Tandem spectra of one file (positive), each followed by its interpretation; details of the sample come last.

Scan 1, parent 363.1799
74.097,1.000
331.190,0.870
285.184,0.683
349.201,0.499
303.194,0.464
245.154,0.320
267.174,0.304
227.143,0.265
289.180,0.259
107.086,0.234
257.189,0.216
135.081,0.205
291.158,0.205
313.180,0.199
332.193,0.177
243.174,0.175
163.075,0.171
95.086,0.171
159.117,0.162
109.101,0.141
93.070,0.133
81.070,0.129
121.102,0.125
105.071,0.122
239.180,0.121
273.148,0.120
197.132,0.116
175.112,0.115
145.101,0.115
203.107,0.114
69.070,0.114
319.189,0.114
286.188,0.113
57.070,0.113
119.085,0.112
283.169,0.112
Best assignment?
Likely formula C20H26O6 ([M+H]+, ion C20H27O6+). (p = 0.78). RT 4.4 min.
Peak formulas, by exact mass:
  57.070 C4H9+
  69.070 C5H9+
  81.070 C6H9+
  93.070 C7H9+
  95.086 C7H11+
  105.071 C8H9+
  107.086 C8H11+
  109.101 C8H13+
  119.085 C9H11+
  135.081 C9H11O+
  163.075 C10H11O2+
  175.112 C12H15O+
  197.132 C15H17+
  203.107 C13H15O2+
  227.143 C16H19O+
  239.180 C18H23+
  243.174 C17H23O+
  245.154 C16H21O2+
  257.189 C18H25O+
  267.174 C19H23O+ loss of CH4O5
  273.148 C17H21O3+ loss of C3H6O3
  283.169 C19H23O2+ loss of CH4O4
  285.184 C19H25O2+ loss of CH2O4
  289.180 C18H25O3+ loss of C2H2O3
  291.158 C17H23O4+ loss of C3H4O2

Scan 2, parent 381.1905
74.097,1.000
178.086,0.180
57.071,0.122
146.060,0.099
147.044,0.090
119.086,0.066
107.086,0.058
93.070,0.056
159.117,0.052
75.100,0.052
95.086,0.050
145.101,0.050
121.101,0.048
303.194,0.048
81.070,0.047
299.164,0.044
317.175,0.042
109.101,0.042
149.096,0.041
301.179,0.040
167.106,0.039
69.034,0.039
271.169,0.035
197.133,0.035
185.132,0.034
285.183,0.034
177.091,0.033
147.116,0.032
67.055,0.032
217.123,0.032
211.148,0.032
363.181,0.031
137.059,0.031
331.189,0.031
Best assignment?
Likely formula C20H28O7 ([M+H]+, ion C20H29O7+). Much of the strong signal is not assigned to this ion. RT 4.4 min.

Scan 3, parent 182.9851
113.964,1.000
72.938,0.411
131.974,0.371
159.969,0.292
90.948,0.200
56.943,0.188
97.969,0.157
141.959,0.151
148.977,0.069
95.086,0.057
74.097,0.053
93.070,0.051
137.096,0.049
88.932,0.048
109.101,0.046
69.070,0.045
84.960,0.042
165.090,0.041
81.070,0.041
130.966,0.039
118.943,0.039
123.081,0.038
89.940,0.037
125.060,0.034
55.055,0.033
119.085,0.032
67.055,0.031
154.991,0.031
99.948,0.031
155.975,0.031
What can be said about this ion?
Reads as inorganic or metal-containing ion. (p = 0.80). RT 4.4 min.

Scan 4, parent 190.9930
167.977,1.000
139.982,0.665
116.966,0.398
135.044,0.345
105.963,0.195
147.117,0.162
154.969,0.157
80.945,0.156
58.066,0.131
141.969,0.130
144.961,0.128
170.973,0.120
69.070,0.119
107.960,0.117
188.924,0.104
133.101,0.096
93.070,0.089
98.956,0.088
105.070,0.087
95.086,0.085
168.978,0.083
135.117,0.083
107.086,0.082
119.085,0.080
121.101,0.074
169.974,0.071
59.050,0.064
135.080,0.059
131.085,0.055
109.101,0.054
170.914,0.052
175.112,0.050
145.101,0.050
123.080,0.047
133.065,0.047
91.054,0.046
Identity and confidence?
Reads as inorganic or metal-containing ion. (p = 0.80). RT 4.4 min.

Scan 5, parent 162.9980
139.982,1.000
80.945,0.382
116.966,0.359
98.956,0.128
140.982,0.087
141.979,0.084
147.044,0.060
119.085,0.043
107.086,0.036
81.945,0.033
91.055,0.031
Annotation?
Reads as inorganic or metal-containing ion. (p = 0.80). RT 4.4 min.

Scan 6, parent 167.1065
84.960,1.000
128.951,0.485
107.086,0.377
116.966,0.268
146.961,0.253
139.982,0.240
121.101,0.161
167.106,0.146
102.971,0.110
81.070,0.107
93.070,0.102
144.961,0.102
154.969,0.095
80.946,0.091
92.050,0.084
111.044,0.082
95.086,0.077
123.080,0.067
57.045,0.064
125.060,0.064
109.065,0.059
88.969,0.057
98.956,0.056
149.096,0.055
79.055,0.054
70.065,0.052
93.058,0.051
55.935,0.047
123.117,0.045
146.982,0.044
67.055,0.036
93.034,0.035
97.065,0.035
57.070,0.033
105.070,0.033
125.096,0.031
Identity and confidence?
Likely formula C10H14O2 ([M+H]+, ion C10H15O2+). Much of the strong signal is not assigned to this ion. RT 4.4 min.

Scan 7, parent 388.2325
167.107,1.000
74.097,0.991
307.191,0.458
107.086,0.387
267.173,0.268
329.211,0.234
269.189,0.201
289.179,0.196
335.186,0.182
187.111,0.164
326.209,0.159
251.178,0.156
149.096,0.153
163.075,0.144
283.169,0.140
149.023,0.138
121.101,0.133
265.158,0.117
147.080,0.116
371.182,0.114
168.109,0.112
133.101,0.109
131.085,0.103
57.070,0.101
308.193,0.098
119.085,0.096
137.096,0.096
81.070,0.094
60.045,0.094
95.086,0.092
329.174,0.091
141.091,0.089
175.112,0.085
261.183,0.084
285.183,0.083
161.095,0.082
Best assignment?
Tentative composition C19H34NO7+. (p = 0.79). RT 4.4 min.
Peak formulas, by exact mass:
  57.070 C4H9+
  81.070 C6H9+
  95.086 C7H11+
  107.086 C8H11+
  119.085 C9H11+
  137.096 C9H13O+
  141.091 C8H13O2+
  147.080 C10H11O+
  149.023 C8H5O3+
  161.095 C11H13O+
  163.075 C10H11O2+
  167.107 C10H15O2+
  175.112 C12H15O+
  289.179 C18H25O3+ loss of CH9NO4
  307.191 C18H27O4+ loss of CH7NO3
  326.209 C18H30O5+•
  335.186 C19H27O5+ loss of 2 H2O + NH3

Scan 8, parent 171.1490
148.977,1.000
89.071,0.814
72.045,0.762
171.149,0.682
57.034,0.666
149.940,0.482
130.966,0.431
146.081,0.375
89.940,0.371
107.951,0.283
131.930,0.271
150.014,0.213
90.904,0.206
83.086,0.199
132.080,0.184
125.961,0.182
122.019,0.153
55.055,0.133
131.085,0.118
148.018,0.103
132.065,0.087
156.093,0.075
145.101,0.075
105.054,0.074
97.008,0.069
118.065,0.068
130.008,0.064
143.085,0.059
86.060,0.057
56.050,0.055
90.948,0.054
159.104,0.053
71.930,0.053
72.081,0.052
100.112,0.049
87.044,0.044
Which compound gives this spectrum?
Likely formula C9H18N2O ([M+H]+, ion C9H19N2O+). Much of the strong signal is not assigned to this ion. RT 4.4 min.

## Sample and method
Source given for the study: environmental samples
Instrument: Q Exactive HF
Preparation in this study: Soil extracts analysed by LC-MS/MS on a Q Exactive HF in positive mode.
Run details: setting: forest; method: positive mode LC-MS/MS, Q Exactive HF; material: forest soil
Study: Tuebingen Forest Soil Meta-Metabolome
